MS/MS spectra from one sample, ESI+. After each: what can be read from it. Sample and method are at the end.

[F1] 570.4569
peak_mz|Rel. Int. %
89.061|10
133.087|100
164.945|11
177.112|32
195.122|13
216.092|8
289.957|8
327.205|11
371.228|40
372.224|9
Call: Ion C29H64NO9+, likely [M+NH4]+ of C29H60O9; structure open. Likely class: Organooxygen compounds. A better scan would help confirm this. (p = 0.86). Eluted at 454 s.
Ranked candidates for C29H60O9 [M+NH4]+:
- 22% CCCCCCCCCCCC(C)OCCOCCOCCOCCOCCOCCOCCOCCO
- 15% CCCCCCCCCCCCCOCCOCCOCCOCCOCCOCCOCCOCCO
- 63% other
Fragment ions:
- 372.224: C15H34NO9+ loss of C14H30
- 371.228: C16H35O9+ loss of C13H29N
- 327.205: C14H31O8+
- 195.122: C8H19O5+
- 177.112: C8H17O4+
- 133.087: C6H13O3+
- 89.061: C4H9O2+

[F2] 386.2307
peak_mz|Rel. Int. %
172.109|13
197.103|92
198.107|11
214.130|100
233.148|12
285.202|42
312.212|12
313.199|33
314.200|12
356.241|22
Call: Unassigned. Eluted at 200 s.

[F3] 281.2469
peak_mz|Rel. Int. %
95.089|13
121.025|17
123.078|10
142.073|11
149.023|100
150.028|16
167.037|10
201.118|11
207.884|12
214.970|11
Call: Best ion formula, uncertain: C18H33O2+. A better scan would help confirm this. Much of the strong signal is not assigned to this ion. Eluted at 445 s.

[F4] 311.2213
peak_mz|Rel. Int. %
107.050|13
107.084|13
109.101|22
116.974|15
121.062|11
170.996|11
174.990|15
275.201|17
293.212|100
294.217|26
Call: Best ion formula, uncertain: C18H31O4+. (p = 0.80). Eluted at 369 s.
Fragment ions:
- 293.212: C18H29O3+ loss of H2O
- 275.201: C18H27O2+ loss of 2 H2O
- 109.101: C8H13+
- 107.050: C7H7O+

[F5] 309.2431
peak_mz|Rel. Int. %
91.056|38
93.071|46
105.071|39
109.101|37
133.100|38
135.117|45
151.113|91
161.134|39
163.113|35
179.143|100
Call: Composition C19H33O3+; not identified further. A better scan would help confirm this. (p = 0.94). Eluted at 460 s.
Fragment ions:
- 179.143: C12H19O+ loss of C7H14O2
- 163.113: C11H15O+ loss of C8H18O2
- 161.134: C12H17+ loss of C7H16O3
- 151.113: C10H15O+ loss of C9H18O2
- 135.117: C10H15+ loss of C9H18O3
- 133.100: C10H13+ loss of C9H20O3
- 109.101: C8H13+
- 105.071: C8H9+
- 93.071: C7H9+
- 91.056: C7H7+

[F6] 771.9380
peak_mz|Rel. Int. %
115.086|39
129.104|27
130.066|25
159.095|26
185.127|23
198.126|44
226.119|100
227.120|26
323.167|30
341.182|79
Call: By mass alone: 130.066 C9H8N+, 115.086 C5H11N2O+. Commonly read as 130.066 (indole methylene), though other structures fit. Eluted at 252 s.

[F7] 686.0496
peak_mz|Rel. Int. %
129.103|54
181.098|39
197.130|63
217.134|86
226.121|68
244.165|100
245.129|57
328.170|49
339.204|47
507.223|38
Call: Unknown. Eluted at 246 s.

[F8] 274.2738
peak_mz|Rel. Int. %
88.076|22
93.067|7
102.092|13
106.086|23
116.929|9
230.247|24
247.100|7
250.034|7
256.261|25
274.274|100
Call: Best ion formula, uncertain: C16H36NO2+. Eluted at 314 s.

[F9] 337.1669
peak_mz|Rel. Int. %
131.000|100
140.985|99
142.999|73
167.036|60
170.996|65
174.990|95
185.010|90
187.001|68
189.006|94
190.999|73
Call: Likely metal adduct ion. (p = 0.71). Eluted at 483 s.

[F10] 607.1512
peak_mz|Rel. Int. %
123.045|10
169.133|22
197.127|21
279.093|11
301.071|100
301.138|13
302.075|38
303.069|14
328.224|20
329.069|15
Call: Unassigned. Eluted at 161 s.

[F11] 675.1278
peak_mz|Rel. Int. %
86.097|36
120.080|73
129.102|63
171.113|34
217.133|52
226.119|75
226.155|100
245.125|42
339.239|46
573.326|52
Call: By mass alone: 86.097 C5H12N+. Commonly read as 86.097 (leucine or isoleucine immonium), though other structures fit. Eluted at 248 s.

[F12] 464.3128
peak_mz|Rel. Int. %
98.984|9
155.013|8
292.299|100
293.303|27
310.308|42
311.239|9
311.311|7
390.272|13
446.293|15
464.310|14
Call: Tentatively the lipid LPE O-18:2 (C23H46NO6P, [M+H]+). (p = 0.59). Eluted at 409 s.
Fragment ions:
- 464.310: C23H47NO6P+ precursor
- 311.239: C22H31O+ loss of CH16NO5P
- 310.308: C20H40NO+ loss of C3H7O5P
- 292.299: C20H38N+ loss of C3H9O6P
- 98.984: H4O4P+

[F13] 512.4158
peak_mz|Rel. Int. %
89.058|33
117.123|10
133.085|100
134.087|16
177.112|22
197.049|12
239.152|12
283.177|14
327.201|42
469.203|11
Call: Ion C26H58NO8+, likely [M+NH4]+ of C26H54O8; structure open. (p = 0.74). Eluted at 433 s.
Ranked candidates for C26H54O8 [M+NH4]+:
- 44% Dodecylheptaglycol, CCCCCCCCCCCCOCCOCCOCCOCCOCCOCCOCCO
- 4% CCCCCCCC(CCCC)OCCOCCOCCOCCOCCOCCOCCO
- 52% other
Fragment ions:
- 327.201: C14H31O8+ loss of C12H27N
- 283.177: C12H27O7+
- 177.112: C8H17O4+
- 133.085: C6H13O3+
- 89.058: C4H9O2+

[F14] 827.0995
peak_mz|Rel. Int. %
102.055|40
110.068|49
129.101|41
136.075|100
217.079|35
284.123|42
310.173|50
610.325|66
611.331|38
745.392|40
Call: By mass alone: 102.055 C4H8NO2+. Eluted at 208 s.

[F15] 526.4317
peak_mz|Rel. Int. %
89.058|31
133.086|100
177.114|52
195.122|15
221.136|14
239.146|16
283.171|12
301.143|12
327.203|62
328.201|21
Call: Ion C27H60NO8+, likely [M+NH4]+ of C27H56O8; structure open. A better scan would help confirm this. (p = 0.92). Eluted at 455 s.
Ranked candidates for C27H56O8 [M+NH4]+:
- 15% CCCCCCCCCCCCCOCCOCCOCCOCCOCCOCCOCCO
- 8% CCCCCCCCCCCC(C)OCCOCCOCCOCCOCCOCCOCCO (in silico)
- 77% other
Fragment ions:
- 327.203: C14H31O8+ loss of C13H29N
- 195.122: C8H19O5+

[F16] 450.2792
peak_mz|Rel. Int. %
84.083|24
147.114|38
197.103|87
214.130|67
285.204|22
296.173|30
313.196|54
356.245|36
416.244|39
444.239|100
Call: By mass alone: 84.083 C5H10N+. Commonly read as 84.083 (lysine or pipecolate immonium), though other structures fit. Eluted at 168 s.

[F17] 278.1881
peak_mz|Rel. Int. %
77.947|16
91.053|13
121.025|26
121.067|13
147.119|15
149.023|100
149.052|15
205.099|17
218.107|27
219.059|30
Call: Best ion formula, uncertain: C20H24N+. A better scan would help confirm this. Much of the strong signal is not assigned to this ion. Eluted at 448 s.

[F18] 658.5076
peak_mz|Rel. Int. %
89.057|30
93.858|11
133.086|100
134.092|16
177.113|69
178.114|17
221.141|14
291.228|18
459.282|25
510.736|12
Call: Best ion formula, uncertain: C40H68NO6+. (p = 0.54). Eluted at 452 s.

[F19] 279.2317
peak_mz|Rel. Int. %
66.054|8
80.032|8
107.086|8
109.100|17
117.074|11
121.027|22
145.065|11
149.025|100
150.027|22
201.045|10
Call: Best ion formula, uncertain: C18H31O2+. A better scan would help confirm this. Much of the strong signal is not assigned to this ion. Eluted at 426 s.

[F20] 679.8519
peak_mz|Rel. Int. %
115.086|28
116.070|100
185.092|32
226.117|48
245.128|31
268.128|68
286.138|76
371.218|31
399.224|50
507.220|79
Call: By mass alone: 116.070 C5H10NO2+, 115.086 C5H11N2O+. Eluted at 262 s.

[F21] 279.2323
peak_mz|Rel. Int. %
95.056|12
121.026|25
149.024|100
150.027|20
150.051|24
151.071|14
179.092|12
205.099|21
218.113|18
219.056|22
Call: Best ion formula, uncertain: C18H31O2+. A better scan would help confirm this. Much of the strong signal is not assigned to this ion. Eluted at 492 s.

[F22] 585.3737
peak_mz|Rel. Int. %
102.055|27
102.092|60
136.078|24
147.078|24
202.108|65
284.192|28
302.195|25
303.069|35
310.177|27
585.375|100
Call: Best ion formula, uncertain: C30H53N2O9+. A better scan would help confirm this. (p = 0.73). Eluted at 159 s.
Fragment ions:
- 585.375: C30H53N2O9+ precursor
- 302.195: C15H28NO5+
- 202.108: C9H16NO4+
- 147.078: C5H11N2O3+
- 102.092: C5H12NO+
- 102.055: C4H8NO2+

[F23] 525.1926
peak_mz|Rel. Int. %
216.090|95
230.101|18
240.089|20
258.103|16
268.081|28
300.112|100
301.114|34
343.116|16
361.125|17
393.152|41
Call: Tentatively COC(=O)NC(C(=O)OC)C(O)Cc1c(C)nc2n(C)c3c(ncn3C3OC(CO)C(O)C3O)c(=O)n12 (C21H28N6O10, [M+H]+). (p = 0.54). Eluted at 167 s.
Ranked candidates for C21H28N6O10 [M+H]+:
- 54% COC(=O)NC(C(=O)OC)C(O)Cc1c(C)nc2n(C)c3c(ncn3C3OC(CO)C(O)C3O)c(=O)n12
- 46% other
Fragment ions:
- 393.152: C16H21N6O6+ loss of C5H8O4
- 216.090: C10H10N5O+

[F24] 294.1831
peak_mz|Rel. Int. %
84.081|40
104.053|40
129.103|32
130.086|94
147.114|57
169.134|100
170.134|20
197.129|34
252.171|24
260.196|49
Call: Precursor loses H2S to 260.196, C2H2O to 252.171. By mass alone: 84.081 C5H10N+. Commonly read as 84.081 (lysine or pipecolate immonium), though other structures fit. Eluted at 163 s.

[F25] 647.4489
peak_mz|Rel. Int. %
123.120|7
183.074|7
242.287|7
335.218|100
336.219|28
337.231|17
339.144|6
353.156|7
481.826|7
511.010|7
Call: Best ion formula, uncertain: C36H64NaO8+. A better scan would help confirm this. (p = 0.79). Eluted at 355 s.
Fragment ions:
- 335.218: C18H32NaO4+

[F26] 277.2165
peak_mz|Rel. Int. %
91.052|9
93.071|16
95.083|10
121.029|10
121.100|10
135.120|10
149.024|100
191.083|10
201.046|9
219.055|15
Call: Best ion formula, uncertain: C18H29O2+. A better scan would help confirm this. Much of the strong signal is not assigned to this ion. Eluted at 463 s.

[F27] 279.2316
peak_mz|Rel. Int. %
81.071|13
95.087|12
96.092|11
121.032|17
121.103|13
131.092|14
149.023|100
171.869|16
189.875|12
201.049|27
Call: Composition C18H31O2+; not identified further. A better scan would help confirm this. Much of the strong signal is not assigned to this ion. Eluted at 465 s.

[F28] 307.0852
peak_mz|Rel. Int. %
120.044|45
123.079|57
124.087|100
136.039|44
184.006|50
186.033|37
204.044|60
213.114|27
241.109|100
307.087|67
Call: [M+H]+ of C13H14N4O3S, probably Cc1cc(C)nc(NS(=O)(=O)c2ccc(NC=O)cc2)n1. (p = 0.71). Eluted at 160 s.
Ranked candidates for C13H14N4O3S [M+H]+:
- 71% Cc1cc(C)nc(NS(=O)(=O)c2ccc(NC=O)cc2)n1
- 29% other
Fragment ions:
- 307.087: C13H15N4O3S+ precursor
- 241.109: C13H13N4O+ loss of H2O2S
- 213.114: C12H13N4+ loss of CH2O3S
- 204.044: C6H10N3O3S+ loss of C7H5N
- 186.033: C6H8N3O2S+ loss of C7H7NO
- 184.006: C7H6NO3S+ loss of C6H9N3
- 136.039: C7H6NO2+ loss of C6H9N3OS
- 124.087: C6H10N3+ loss of C7H5NO3S
- 120.044: C7H6NO+ loss of C6H9N3O2S

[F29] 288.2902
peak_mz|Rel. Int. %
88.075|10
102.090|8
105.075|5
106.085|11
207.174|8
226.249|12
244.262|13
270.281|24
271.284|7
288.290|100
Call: Best ion formula, uncertain: C17H38NO2+. Eluted at 332 s.

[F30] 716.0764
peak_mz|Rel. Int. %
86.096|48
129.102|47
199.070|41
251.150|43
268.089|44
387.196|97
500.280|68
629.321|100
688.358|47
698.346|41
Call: By mass alone: 86.096 C5H12N+. Commonly read as 86.096 (leucine or isoleucine immonium), though other structures fit. Eluted at 188 s.

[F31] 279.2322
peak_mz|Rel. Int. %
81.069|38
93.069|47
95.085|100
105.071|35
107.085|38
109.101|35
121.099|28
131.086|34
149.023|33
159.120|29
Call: Composition C18H31O2+; not identified further. Much of the strong signal is not assigned to this ion. Eluted at 394 s.

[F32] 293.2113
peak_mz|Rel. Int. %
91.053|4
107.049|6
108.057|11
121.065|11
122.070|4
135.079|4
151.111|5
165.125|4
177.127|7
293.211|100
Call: Best ion formula, uncertain: C18H29O3+. (p = 0.69). Eluted at 368 s.
Fragment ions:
- 293.211: C18H29O3+ precursor
- 177.127: C12H17O+ loss of C6H12O2
- 151.111: C10H15O+ loss of C8H14O2
- 121.065: C8H9O+ loss of C10H20O2
- 107.049: C7H7O+ loss of C11H22O2
- 91.053: C7H7+

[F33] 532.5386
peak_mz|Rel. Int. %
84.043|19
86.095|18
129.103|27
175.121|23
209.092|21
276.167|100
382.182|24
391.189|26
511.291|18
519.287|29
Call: By mass alone: 86.095 C5H12N+. Commonly read as 86.095 (leucine or isoleucine immonium), though other structures fit. Eluted at 161 s.

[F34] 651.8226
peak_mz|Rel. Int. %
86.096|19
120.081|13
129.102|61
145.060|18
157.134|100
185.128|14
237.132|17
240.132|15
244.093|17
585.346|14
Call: By mass alone: 145.060 C5H9N2O3+, 86.096 C5H12N+. Commonly read as 86.096 (leucine or isoleucine immonium), though other structures fit. Eluted at 192 s.

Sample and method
Species: Homo sapiens
Instrument: maXis
Method: RPLC positive mode, maXis impact HD
Material: breast milk
Dataset: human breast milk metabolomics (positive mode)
Tags: breast milk, prenatal, drugs
